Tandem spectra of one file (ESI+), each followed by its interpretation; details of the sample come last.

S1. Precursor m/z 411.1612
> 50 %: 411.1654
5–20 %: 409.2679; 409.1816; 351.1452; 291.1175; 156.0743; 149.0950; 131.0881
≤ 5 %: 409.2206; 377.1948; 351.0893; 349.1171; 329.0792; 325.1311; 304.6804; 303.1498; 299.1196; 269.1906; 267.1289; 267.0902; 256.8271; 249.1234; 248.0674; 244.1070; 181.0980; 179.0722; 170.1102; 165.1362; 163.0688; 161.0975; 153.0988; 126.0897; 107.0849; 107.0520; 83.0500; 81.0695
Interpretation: Fragments with one fitting formula: 107.0849 C8H11+, 81.0695 C6H9+. It comes off at 226 s.

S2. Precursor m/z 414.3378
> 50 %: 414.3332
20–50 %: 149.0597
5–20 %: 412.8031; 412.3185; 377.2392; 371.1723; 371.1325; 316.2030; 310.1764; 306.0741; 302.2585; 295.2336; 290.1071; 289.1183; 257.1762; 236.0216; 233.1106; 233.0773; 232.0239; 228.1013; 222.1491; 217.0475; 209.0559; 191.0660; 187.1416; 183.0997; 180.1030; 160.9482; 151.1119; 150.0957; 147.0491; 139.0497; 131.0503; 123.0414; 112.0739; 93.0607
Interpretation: Fragments with one fitting formula: 151.1119 C10H15O+, 139.0497 C6H7N2O2+. It comes off at 231 s.

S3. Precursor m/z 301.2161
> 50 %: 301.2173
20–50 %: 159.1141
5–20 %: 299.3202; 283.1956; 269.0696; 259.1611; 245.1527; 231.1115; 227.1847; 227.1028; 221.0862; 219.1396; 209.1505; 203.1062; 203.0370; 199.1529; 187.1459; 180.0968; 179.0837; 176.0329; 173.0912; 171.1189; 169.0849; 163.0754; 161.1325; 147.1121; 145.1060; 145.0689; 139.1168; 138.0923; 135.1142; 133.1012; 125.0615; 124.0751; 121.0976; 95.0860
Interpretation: Tentative composition C20H29O2+. It comes off at 229 s.

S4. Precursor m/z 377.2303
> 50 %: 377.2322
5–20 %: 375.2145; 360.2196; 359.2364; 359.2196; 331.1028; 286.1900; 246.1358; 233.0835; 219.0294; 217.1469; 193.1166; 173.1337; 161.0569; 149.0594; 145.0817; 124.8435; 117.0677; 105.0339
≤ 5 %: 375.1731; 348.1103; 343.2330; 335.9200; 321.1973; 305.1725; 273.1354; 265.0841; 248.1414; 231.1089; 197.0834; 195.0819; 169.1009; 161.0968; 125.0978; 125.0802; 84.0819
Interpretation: Precursor loses H2O to 359.2196. Fragments with one fitting formula: 169.1009 C13H13+. It comes off at 230 s.

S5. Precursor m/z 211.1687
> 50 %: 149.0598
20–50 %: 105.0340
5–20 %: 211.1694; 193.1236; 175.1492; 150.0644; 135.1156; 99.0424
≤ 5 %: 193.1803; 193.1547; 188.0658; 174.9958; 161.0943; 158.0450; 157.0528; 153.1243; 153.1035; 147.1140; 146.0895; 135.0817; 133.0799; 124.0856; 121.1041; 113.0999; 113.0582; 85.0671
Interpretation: Composition C13H23O2+; not identified further. This scan alone may not settle the call. Much of the strong signal is not assigned to this ion. It comes off at 226 s.

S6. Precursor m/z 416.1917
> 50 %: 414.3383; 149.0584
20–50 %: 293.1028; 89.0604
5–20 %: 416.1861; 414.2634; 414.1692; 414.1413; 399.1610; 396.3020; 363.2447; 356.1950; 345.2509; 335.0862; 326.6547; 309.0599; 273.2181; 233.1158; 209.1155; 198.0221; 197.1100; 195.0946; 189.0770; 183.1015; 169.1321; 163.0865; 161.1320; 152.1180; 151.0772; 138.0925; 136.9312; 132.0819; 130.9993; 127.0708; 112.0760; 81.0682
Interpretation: Tentative composition C20H26N5O5+. This scan alone may not settle the call. (p = 0.83). It comes off at 230 s.
Fragment ions: m/z 189.0770 C9H9N4O+ | m/z 183.1015 C10H15O3+ | m/z 163.0865 C9H11N2O+ | m/z 161.1320 C12H17+ | m/z 152.1180 C8H14N3+ | m/z 149.0584 C7H7N3O+• | m/z 112.0760 C6H10NO+

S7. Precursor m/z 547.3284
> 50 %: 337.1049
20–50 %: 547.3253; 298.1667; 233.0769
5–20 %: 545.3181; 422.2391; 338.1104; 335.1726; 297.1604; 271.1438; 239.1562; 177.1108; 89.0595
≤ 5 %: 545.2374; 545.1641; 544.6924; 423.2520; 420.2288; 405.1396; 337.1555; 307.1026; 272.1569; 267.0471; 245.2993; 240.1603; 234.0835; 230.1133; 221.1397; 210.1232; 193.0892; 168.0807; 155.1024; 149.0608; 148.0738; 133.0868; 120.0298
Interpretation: Likely formula C32H42N4O4 ([M+H]+, ion C32H43N4O4+). This scan alone may not settle the call. (p = 0.71). It comes off at 223 s.
Fragment ions: m/z 337.1049 C18H15N3O4+• | m/z 298.1667 C18H22N2O2+• | m/z 297.1604 C18H21N2O2+ | m/z 271.1438 C16H19N2O2+

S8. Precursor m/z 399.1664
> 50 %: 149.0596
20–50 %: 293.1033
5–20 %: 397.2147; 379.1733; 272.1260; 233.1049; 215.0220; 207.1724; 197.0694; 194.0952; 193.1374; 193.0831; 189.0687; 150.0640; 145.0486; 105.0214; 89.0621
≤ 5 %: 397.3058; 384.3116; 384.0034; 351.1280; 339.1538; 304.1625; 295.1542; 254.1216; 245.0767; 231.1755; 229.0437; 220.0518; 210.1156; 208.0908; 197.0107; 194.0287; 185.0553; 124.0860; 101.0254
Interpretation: Tentative composition C20H23N4O5+. (p = 0.55). It comes off at 230 s.
Fragment ions: m/z 293.1033 C16H13N4O2+ (loss of C4H10O3) | m/z 272.1260 C14H16N4O2+• | m/z 233.1049 C13H15NO3+• | m/z 185.0553 C7H9N2O4+ | m/z 149.0596 C9H9O2+ | m/z 145.0486 C6H9O4+ | m/z 124.0860 C6H10N3+

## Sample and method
Source: Homo sapiens
Instrument: maXis
Study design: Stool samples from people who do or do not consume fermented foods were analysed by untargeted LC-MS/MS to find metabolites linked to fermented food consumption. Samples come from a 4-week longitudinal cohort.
Sample metadata: material: feces
Dataset: Danone fermentation study
Keywords: fecal, fermentation, fermented foods
Repository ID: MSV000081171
